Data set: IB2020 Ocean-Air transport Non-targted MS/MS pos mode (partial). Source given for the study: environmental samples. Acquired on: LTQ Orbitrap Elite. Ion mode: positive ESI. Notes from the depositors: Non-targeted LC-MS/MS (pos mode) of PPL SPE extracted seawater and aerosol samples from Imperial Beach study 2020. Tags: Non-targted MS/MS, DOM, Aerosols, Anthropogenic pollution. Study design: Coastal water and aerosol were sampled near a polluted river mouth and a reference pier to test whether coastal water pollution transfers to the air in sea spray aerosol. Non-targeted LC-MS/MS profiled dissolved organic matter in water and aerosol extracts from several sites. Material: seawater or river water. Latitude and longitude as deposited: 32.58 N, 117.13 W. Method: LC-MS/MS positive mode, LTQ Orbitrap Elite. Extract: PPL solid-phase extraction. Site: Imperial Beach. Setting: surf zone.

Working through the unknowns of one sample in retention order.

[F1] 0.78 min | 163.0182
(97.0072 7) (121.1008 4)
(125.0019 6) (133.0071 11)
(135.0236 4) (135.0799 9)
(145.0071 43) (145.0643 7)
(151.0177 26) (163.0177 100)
Reads as calcium adduct ion (CaC6H7N2O+). Estimated probability 0.69.

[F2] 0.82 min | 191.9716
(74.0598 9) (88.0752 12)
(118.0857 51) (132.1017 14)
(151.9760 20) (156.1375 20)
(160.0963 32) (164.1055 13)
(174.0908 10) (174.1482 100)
Likely inorganic or metal-containing ion. A better scan would help confirm this. Estimated probability 0.78.

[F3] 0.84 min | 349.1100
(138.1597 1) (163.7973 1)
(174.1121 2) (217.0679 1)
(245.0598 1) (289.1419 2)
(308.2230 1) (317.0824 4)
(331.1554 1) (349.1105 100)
Losses from the precursor: CH4O to 317.0824, C5H8O4 to 217.0679. By mass alone: 174.1121 C8H16NO3+. Formula: undetermined. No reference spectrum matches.

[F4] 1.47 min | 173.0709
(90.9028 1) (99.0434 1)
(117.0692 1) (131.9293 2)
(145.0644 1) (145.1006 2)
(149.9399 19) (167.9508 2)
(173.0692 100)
Formula: undetermined. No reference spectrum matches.

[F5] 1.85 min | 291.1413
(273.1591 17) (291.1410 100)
Ion formula C11H24NaO7+; adduct and structure open. This ion alone may not settle the call.

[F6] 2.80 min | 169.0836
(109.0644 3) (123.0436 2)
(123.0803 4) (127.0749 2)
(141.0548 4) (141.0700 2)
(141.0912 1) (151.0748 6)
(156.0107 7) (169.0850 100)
By mass alone: 127.0749 C7H11O2+, 123.0436 C7H7O2+, 109.0644 C7H9O+. Formula: undetermined. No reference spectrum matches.

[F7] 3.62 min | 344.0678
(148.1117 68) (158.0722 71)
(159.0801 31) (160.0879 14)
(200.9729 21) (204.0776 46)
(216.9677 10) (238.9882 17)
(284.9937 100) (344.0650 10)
Losses from the precursor: C3H9N to 284.9937. Candidate ion formulas, none certain: C18H15ClNO4+, score 0.19. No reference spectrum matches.

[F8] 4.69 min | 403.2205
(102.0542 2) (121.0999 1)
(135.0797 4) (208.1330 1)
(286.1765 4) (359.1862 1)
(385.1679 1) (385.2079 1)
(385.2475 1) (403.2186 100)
Losses from the precursor: H2O to 385.2079. By mass alone: 135.0797 C9H11O+, 102.0542 C4H8NO2+. Candidate ion formulas, none certain: C20H32N2NaO5+, score 0.24. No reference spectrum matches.

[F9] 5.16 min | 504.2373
(141.0904 48) [C8H13O2+] (162.0213 35) [C5H8NO3S+]
(177.0322 18) (179.0478 100)
(197.1528 56) [C12H21O2+] (211.1143 56) [C12H19OS+]
(233.0582 41) (254.1563 51) [C14H24NOS+]
(301.1206 24) [C13H21N2O4S+] (357.1828 70) [C17H29N2O4S+]
Likely formula C22H37N3O8S ([M+H]+, ion C22H38N3O8S+). Estimated probability 0.89.

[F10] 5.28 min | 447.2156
(122.0264 69) [C3H8NO2S+] (123.0799 12) [C8H11O+]
(130.0491 13) [C5H8NO3+] (141.0904 69) [C8H13O2+]
(197.1528 100) [C12H21O2+] (211.1145 40) [C12H19OS+]
(244.0994 18) [C11H18NO3S+] (251.0686 44) [C8H15N2O5S+]
(300.1618 54) [C15H26NO3S+] (429.1925 13)
Tentative composition C20H35N2O7S+. Estimated probability 0.79.

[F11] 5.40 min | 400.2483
(142.0863 1) [C7H12NO2+] (187.1115 2) [C13H15O+]
(190.1586 19) [C13H20N+] (302.2839 1)
(354.1727 1) (354.2120 1)
(382.1669 4) (382.2047 2)
(382.2733 2) (400.2467 100) [C24H34NO4+ (precursor)]
Tentative composition C24H34NO4+. Estimated probability 0.57.

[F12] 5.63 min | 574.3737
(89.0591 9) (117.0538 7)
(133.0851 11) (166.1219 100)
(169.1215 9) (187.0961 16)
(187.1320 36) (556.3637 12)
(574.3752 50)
By mass alone: 169.1215 C10H17O2+, 166.1219 C10H16NO+, 133.0851 C6H13O3+, 117.0538 C5H9O3+, 89.0591 C4H9O2+. Formula: undetermined. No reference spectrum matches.

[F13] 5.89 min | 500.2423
(109.1005 8) [C8H13+] (123.0798 14) [C8H11O+]
(137.0955 100) [C9H13O+] (165.1631 7) [C12H21+]
(175.1476 8) [C13H19+] (179.0477 15)
(193.1580 31) [C13H21O+] (195.0830 6) [C11H15OS+]
(371.1982 6) [C18H31N2O4S+] (425.2088 10) [C21H33N2O5S+ (C2H5NO2 lost)]
Likely formula C23H37N3O7S ([M+H]+, ion C23H38N3O7S+). Estimated probability 0.89.

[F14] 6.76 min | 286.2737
(101.0591 2) [C5H9O2+] (186.2209 2) [C12H28N+]
(268.1375 1) (286.2732 100) [C17H36NO2+ (precursor)]
Likely formula C17H35NO2 ([M+H]+, ion C17H36NO2+). Estimated probability 0.72.

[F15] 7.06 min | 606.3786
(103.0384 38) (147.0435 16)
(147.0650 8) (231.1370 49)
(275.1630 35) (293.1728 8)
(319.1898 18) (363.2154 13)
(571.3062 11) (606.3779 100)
Candidate ion formulas, none certain: C37H52NO6+, score 0.52. If C37H52NO6+: assigned ions: 363.2154 C21H31O5+, 319.1898 C19H27O4+, 293.1728 C17H25O4+, 275.1630 C17H23O3+, 231.1370 C15H19O2+, 147.0650 C6H11O4+, 147.0435 C9H7O2+, 103.0384 C4H7O3+. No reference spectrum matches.

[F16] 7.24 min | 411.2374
(83.0487 11) [C5H7O+] (101.0592 7) [C5H9O2+]
(209.1166 33) [C12H17O3+] (215.0908 7) [C10H15O5+]
(237.1114 100) [C13H17O4+] (238.1148 10)
(293.1739 15) [C17H25O4+] (355.1741 57) [C18H27O7+ (C4H8 lost)]
(356.1775 8) (411.2367 71) [C22H35O7+ (precursor)]
Tentative composition C22H35O7+. Estimated probability 0.82.

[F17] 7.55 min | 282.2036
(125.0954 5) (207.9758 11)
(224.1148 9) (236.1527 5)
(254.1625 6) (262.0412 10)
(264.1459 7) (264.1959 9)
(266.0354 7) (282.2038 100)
Ion formula C14H29NNaO3+; adduct and structure open. This ion alone may not settle the call.

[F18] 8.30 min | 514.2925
(104.1065 28) [C5H14NO+] (112.1116 78) [C7H14N+]
(126.1275 7) [C8H16N+] (184.0728 63) [C5H15NO4P+]
(380.2935 8) (398.3041 51)
(416.3144 37) [C26H42NO3+ (H3PO4 lost)] (478.2709 9) [C26H41NO5P+ (2 H2O lost)]
(496.2805 100) [C26H43NO6P+ (H2O lost)] (514.2905 65) [C26H45NO7P+ (precursor)]
A weak lead: LPC 18:5, C26H44NO7P, [M+H]+. Estimated probability 0.59.

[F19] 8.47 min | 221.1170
(133.1006 11) [C10H13+ (C3H4O3 lost)] (161.0956 10) [C11H13O+ (C2H4O2 lost)]
(161.1320 73) (165.0542 12) [C9H9O3+ (C4H8 lost)]
(175.1113 20) [C12H15O+ (CH2O2 lost)] (203.1060 10) [C13H15O2+ (H2O lost)]
(203.1425 11) (211.0536 9)
(215.0487 15) (221.1163 100) [C13H17O3+ (precursor)]
Likely formula C13H16O3 ([M+H]+, ion C13H17O3+). Estimated probability 0.79.

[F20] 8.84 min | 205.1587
(121.1006 1) [C9H13+ (C5H8O lost)] (135.0796 1) [C9H11O+ (C5H10 lost)]
(145.1008 2) [C11H13+ (C3H8O lost)] (149.0956 1) [C10H13O+ (C4H8 lost)]
(159.0796 1) (159.1163 3) [C12H15+ (C2H6O lost)]
(163.1112 3) [C11H15O+ (C3H6 lost)] (177.1272 2) [C12H17O+ (C2H4 lost)]
(187.1116 3) (205.1580 100) [C14H21O+ (precursor)]
Ion formula C14H21O+; adduct and structure open. Estimated probability 1.00.

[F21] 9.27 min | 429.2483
(121.1007 46) [C9H13+] (123.1166 37) [C9H15+]
(133.1001 53) [C10H13+] (159.1154 39) [C12H15+]
(179.1059 38) [C11H15O2+] (310.2799 100)
(318.8954 45) (393.2769 50)
(411.2480 76) (411.2910 60)
Tentative composition C22H37O8+. Estimated probability 0.57.

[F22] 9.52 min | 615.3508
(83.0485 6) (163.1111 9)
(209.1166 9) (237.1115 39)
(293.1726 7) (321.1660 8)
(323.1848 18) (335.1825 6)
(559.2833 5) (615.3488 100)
By mass alone: 163.1111 C11H15O+, 83.0485 C5H7O+. Formula: undetermined. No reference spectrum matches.

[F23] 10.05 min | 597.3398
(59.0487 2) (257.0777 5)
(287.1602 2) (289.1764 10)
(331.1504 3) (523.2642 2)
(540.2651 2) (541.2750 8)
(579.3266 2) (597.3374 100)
Losses from the precursor: H2O to 579.3266, C4H8 to 541.2750. By mass alone: 59.0487 C3H7O+. Formula: undetermined. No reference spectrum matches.

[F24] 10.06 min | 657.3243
(237.1112 14) [C13H17O4+] (293.1731 4) [C17H25O4+]
(303.1566 8) [C16H24NaO4+] (333.1659 17) [C17H26NaO5+]
(483.2316 5) [C26H36NaO7+] (539.2954 100) [C30H44NaO7+]
Tentative composition C34H50NaO11+. Estimated probability 0.61.

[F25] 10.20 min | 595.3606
(257.0774 5) [C13H14NaO4+] (287.1606 2) [C16H24NaO3+]
(305.1711 7) [C16H26NaO4+] (306.1738 2)
(317.1708 8) [C17H26NaO4+] (335.1813 11) [C17H28NaO5+]
(336.1840 2) (539.2532 7)
(540.2552 2) (595.3598 100) [C34H52NaO7+ (precursor)]
Tentative composition C34H52NaO7+. Estimated probability 0.76.

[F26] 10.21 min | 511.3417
(233.1529 100) [C15H21O2+] (451.2441 7)
(479.2397 49)
Tentative composition C32H47O5+. Estimated probability 0.72.
Candidates for C32H46O5 [M+H]+, with the chance of each: CCCCOC(=O)CCc1ccc(OC(=O)c2cc(C(C)(C)C)c(O)c(C(C)(C)C)c2)c(C(C)(C)C)c1: 13% | CCCCC(Cc1ccc(OC(=O)c2cc(C(C)(C)C)c(O)c(C(C)(C)C)c2)c(C(C)(C)C)c1)C(=O)O: 4% | something else: 83%

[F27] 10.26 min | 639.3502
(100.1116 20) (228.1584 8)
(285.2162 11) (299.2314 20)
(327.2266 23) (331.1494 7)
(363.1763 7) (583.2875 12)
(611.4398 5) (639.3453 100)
Losses from the precursor: C4H8 to 583.2875. By mass alone: 100.1116 C6H14N+. Formula: undetermined. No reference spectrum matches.

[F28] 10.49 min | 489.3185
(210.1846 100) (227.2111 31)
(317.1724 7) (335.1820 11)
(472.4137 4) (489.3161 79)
Tentative composition C24H50KO7+. This ion alone may not settle the call. Much of the strong signal is not assigned to this ion.

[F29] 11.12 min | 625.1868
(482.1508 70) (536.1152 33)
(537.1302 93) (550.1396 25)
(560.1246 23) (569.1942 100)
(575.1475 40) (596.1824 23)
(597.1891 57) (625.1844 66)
Losses from the precursor: CO to 597.1891. Formula: undetermined. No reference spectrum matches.
